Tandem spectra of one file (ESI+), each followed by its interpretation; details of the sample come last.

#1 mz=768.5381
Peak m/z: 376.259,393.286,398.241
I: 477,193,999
label: C21H34N3O3+,C21H37N4O3+,-
-> [2M+NH4]+ of C21H33N3O3; best candidate, uncertain: CC(C)(C)C(=O)Nc1cc(NC(=O)C(C)(C)C)cc(NC(=O)C(C)(C)C)c1. This ion alone may not settle the call. Retention 9.6 min.

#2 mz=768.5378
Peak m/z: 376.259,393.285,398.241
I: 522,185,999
label: C21H34N3O3+,C21H37N4O3+,-
-> Best ion formula, uncertain: C42H70N7O6+. This ion alone may not settle the call. Retention 9.6 min.

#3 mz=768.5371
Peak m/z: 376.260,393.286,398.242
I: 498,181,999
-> [2M+NH4]+ of C21H33N3O3; best candidate, uncertain: CC(C)(C)C(=O)Nc1cc(NC(=O)C(C)(C)C)cc(NC(=O)C(C)(C)C)c1. This ion alone may not settle the call. Retention 9.6 min.

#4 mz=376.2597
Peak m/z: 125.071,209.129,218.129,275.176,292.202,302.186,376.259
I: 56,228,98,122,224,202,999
label: C6H9N2O+,C11H17N2O2+ (loss of C10H17NO),C12H16N3O+ (loss of C9H18O2),C16H23N2O2+ (loss of C5H11NO),C16H26N3O2+ (loss of C5H8O),C17H24N3O2+ (loss of C4H10O),C21H34N3O3+ precursor
-> [M+H]+ of C21H33N3O3; best candidate, uncertain: CC(C)(C)C(=O)Nc1cc(NC(=O)C(C)(C)C)cc(NC(=O)C(C)(C)C)c1. Likely class: Benzene and substituted derivatives. Retention 9.7 min.
Chance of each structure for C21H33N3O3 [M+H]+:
- 0.68 CC(C)(C)C(=O)Nc1cc(NC(=O)C(C)(C)C)cc(NC(=O)C(C)(C)C)c1
- 0.32 something else

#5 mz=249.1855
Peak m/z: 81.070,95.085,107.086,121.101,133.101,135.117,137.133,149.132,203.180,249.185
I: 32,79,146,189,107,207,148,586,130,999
label: C6H9+ (loss of C10H16O2),C7H11+ (loss of C9H14O2),C8H11+ (loss of C8H14O2),C9H13+ (loss of C7H12O2),C10H13+ (loss of C6H12O2),C10H15+ (loss of C6H10O2),C10H17+ (loss of C6H8O2),C11H17+ (loss of C5H8O2),C15H23+ (loss of CH2O2),C16H25O2+ precursor
-> C16H25O2+; most likely C16H24O2 as [M+H]+. No structure assigned. Retention 12.3 min.

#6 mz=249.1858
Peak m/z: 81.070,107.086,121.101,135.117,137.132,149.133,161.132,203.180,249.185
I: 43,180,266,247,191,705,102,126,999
label: C6H9+ (loss of C10H16O2),C8H11+ (loss of C8H14O2),C9H13+ (loss of C7H12O2),C10H15+ (loss of C6H10O2),C10H17+ (loss of C6H8O2),C11H17+ (loss of C5H8O2),C12H17+ (loss of C4H8O2),C15H23+ (loss of CH2O2),C16H25O2+ precursor
-> C16H25O2+; most likely C16H24O2 as [M+H]+. No structure assigned. Retention 12.3 min.

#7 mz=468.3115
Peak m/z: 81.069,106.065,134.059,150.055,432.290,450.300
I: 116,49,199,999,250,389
label: C6H9+,C7H8N+,C8H8NO+,C8H8NO2+,C29H38NO2+ (loss of 2 H2O),C29H40NO3+ (loss of H2O)
-> C29H42NO4+; most likely C29H41NO4 as [M+H]+. No structure assigned. Likely class: Prenol lipids. Retention 13.1 min.
Chance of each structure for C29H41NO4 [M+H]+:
- 0.48 Xanthomonic acid, CC(=CCCC(C)=CCc1cc(C(=O)O)ccc1N)CCC=C(C)CCC=C(C)CCC(=O)O
- 0.52 something else

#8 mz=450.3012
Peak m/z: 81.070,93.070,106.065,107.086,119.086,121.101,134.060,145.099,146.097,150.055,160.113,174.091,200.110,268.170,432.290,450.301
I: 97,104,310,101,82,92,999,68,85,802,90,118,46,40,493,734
label: C6H9+,C7H9+,C7H8N+,C8H11+,C9H11+,C9H13+,C8H8NO+,-,C10H12N+,C8H8NO2+,C11H14N+,C11H12NO+,-,C18H22NO+ (loss of C11H18O2),C29H38NO2+ (loss of H2O),C29H40NO3+ precursor
-> Best ion formula, uncertain: C29H40NO3+. Retention 13.2 min.

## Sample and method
Organism: Burkholderia multivorans
Acquired on: impact II
Preparation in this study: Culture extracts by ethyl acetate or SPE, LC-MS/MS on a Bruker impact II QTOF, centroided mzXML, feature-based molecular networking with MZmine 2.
Sample: time: 48 h; medium: LB; strain: ATCC17616; extract: solid-phase extraction; treatment: untreated control
Dataset: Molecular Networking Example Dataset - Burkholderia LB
